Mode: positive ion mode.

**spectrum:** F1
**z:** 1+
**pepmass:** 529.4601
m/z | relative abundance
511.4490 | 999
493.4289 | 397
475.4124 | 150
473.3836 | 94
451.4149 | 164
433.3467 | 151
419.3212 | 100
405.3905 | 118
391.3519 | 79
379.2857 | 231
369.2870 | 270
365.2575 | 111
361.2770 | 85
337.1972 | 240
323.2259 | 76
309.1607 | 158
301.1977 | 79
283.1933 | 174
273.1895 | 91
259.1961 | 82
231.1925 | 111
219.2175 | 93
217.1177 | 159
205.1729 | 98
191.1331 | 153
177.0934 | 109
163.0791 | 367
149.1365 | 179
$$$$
Ion formula probably C35H61O3+. Some main peaks are unassigned, so the spectrum may be mixed. tR 1184 s.

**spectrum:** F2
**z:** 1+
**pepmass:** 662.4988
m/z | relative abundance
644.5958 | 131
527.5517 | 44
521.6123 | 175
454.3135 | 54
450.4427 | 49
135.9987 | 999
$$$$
Likely inorganic or metal-containing ion. A better scan would help confirm this. (p = 0.78). tR 1186 s.

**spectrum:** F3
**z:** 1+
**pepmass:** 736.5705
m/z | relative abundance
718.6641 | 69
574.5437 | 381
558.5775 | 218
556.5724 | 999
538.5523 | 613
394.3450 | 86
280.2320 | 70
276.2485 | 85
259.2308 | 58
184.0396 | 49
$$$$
Ion formula C43H78NO8+; adduct and structure open. A better scan would help confirm this. tR 1190 s.

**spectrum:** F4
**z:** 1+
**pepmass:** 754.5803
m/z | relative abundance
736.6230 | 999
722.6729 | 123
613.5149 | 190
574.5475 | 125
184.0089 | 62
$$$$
Ion formula probably C43H80NO9+. This ion alone may not settle the call. Some main peaks are unassigned, so the spectrum may be mixed. tR 1192 s.

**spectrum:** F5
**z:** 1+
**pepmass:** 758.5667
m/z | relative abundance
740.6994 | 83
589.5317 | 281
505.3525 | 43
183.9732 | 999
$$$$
Ion formula probably C42H81NO8P+. A better scan would help confirm this. Some main peaks are unassigned, so the spectrum may be mixed. tR 1196 s.

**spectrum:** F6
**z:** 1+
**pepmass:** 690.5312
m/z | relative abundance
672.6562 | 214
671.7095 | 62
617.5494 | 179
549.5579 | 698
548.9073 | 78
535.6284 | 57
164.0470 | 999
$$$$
Likely inorganic or metal-containing ion. (p = 0.65). tR 1198 s.

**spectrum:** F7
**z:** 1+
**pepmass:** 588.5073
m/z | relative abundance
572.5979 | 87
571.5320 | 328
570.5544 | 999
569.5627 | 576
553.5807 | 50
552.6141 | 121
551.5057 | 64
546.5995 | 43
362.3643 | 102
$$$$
Likely inorganic or metal-containing ion. (p = 0.65). tR 1201 s.

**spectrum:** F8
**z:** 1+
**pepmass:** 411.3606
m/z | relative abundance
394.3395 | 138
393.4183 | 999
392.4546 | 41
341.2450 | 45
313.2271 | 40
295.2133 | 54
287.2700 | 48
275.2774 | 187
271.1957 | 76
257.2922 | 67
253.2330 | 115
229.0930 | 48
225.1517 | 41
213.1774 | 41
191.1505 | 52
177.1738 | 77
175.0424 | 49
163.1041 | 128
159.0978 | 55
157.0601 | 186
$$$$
Ion formula probably C29H47O+. A better scan would help confirm this. tR 1201 s.

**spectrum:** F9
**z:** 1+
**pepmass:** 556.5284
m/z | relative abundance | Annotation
538.5179 | 999 | C34H68NO3+ (H2O lost)
520.5075 | 300 | C34H66NO2+ (2 H2O lost)
318.2993 | 318 | C18H40NO3+
300.2889 | 816 | C18H38NO2+
284.2944 | 53 | C18H38NO+
282.2785 | 837 | C18H36NO+
265.2520 | 192 | C18H33O+
264.2679 | 569 | C18H34N+
256.2630 | 239 | C16H34NO+
252.2682 | 84 | C17H34N+
109.1009 | 43 | C8H13+
95.0850 | 55 | C7H11+
$$$$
Probably Cer 34:0;O3, C34H69NO4, as [M+H]+. (p = 0.79). tR 1203 s.

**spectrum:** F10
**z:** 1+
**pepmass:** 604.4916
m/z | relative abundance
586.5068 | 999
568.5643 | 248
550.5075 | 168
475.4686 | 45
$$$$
Ion formula C37H66NO5+; adduct and structure open. A better scan would help confirm this. Some main peaks are unassigned, so the spectrum may be mixed. tR 1203 s.

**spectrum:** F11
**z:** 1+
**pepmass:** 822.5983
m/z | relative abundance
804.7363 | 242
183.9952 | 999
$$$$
Ion formula probably C47H85NO8P+. A better scan would help confirm this. tR 1205 s.

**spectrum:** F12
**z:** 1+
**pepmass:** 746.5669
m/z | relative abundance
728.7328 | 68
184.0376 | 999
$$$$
Ion formula probably C41H81NO8P+. A better scan would help confirm this. tR 1206 s.

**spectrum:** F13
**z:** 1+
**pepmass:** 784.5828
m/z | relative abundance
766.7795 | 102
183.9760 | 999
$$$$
Ion formula probably C44H83NO8P+. (p = 0.72). tR 1209 s.

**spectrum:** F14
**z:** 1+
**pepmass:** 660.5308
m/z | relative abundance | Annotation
617.4894 | 46 | C35H70O6P+ (C2H5N lost)
395.2539 | 76 | C19H40O6P+
279.2673 | 237 | C19H35O+
263.2727 | 54 | C19H35+
261.2570 | 90 | C19H33+
180.0416 | 95 | C5H11NO4P+
179.1790 | 51 | C13H23+
177.1637 | 41 | C13H21+
173.0204 | 247 | C3H10O6P+
165.1634 | 78 | C12H21+
163.1477 | 41 | C12H19+
155.0101 | 186 | C3H8O5P+
151.1476 | 92 | C11H19+
149.1322 | 57 | C11H17+
142.0259 | 89 | C2H9NO4P+
139.1479 | 42 | C10H19+
137.1322 | 225 | C10H17+
135.1163 | 63 | C10H15+
125.1321 | 222 | C9H17+
123.1164 | 357 | C9H15+
121.1007 | 69 | C9H13+
111.1164 | 682 | C8H15+
109.1007 | 573 | C8H13+
98.9837 | 114 | H4O4P+
97.1006 | 999 | C7H13+
95.0850 | 648 | C7H11+
$$$$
Ion formula probably C37H75NO6P+. Likely class: Glycerophospholipids. (p = 0.87). tR 1213 s.

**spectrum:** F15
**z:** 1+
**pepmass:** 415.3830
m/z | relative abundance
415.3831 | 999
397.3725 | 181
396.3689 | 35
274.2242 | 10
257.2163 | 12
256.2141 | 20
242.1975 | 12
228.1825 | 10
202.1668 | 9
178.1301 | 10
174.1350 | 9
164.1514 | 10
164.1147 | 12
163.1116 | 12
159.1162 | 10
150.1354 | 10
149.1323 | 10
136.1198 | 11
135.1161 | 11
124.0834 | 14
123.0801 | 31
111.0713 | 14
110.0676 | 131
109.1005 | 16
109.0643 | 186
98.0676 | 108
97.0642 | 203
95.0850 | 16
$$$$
Precursor loses H2O to 397.3725. Fragments with one fitting formula: 163.1116 C11H15O+, 159.1162 C12H15+, 149.1323 C11H17+, 135.1161 C10H15+, 123.0801 C8H11O+, 109.1005 C8H13+, 109.0643 C7H9O+, 95.0850 C7H11+. tR 1216 s.

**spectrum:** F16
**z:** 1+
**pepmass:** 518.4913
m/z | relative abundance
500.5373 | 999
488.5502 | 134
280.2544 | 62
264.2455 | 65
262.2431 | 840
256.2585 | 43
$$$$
Ion formula probably C34H64NO2+. A better scan would help confirm this. Some main peaks are unassigned, so the spectrum may be mixed. tR 1218 s.

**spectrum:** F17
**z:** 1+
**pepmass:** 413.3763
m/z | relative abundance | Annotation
395.3644 | 999 | C29H47+ (H2O lost)
301.2097 | 42 | 
297.2219 | 94 | 
283.1946 | 89 | 
255.1298 | 117 | 
241.1265 | 84 | 
109.0569 | 142 | 
97.0753 | 131 | 
$$$$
Likely formula C29H48O ([M+H]+, ion C29H49O+). (p = 0.82). tR 1221 s.
Chance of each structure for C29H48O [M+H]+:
  4,4-dimethyl-8,14-cholestadien-3beta-ol, CC(C)CCCC(C)C1CC=C2C3=C(CCC21C)C1(C)CCC(O)C(C)(C)C1CC3: 22%
  4,4-dimethyl-5alpha-cholesta-8,24-dien-3beta-ol, CC(C)=CCCC(C)C1CCC2C3=C(CCC21C)C1(C)CCC(O)C(C)(C)C1CC3: 6%
  none of these: 72%

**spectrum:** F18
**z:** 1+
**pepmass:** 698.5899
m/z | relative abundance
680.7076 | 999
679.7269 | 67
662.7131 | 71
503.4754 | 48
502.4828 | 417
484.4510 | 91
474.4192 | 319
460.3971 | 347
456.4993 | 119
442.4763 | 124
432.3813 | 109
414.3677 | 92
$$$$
Ion formula C41H80NO7+; adduct and structure open. A better scan would help confirm this. tR 1227 s.

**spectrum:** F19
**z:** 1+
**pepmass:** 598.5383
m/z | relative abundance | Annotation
580.5282 | 915 | C36H70NO4+ (H2O lost)
562.5175 | 422 | C36H68NO3+ (2 H2O lost)
544.5080 | 73 | C36H66NO2+ (3 H2O lost)
316.2835 | 82 | C18H38NO3+
300.2885 | 157 | C18H38NO2+
298.2732 | 592 | C18H36NO2+
294.2787 | 67 | C19H36NO+
280.2626 | 999 | C18H34NO+
276.2683 | 65 | C19H34N+
268.2631 | 53 | C17H34NO+
263.2363 | 190 | C18H31O+
262.2522 | 951 | C18H32N+
250.2522 | 83 | C17H32N+
245.2257 | 148 | C18H29+
147.1164 | 42 | C11H15+
135.1165 | 54 | C10H15+
133.1008 | 83 | C10H13+
123.1165 | 41 | C9H15+
121.1007 | 62 | C9H13+
119.0852 | 71 | C9H11+
109.1008 | 59 | C8H13+
97.1006 | 46 | C7H13+
95.0850 | 88 | C7H11+
$$$$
A weak lead: Cer 36:1;O4, C36H71NO5, [M+H]+. (p = 0.59). tR 1227 s.

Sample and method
Source given for the study: soil microbial community
Acquired on: LTQ Orbitrap Velos Pro
Time: 0 min after wet-up
Material: arid grassland soil
Treatment: dry soil, no rewetting
Method: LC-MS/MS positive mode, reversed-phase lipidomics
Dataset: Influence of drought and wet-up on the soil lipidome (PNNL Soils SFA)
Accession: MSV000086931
